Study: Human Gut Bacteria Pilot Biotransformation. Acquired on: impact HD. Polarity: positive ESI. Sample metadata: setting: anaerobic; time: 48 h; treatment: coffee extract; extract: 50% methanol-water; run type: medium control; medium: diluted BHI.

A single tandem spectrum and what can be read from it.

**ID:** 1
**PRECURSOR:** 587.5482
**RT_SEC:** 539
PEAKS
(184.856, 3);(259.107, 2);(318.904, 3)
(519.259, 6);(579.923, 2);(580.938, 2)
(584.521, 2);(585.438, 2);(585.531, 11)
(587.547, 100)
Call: Reads as inorganic or metal-containing ion. A better scan would help confirm this. (p = 0.77)
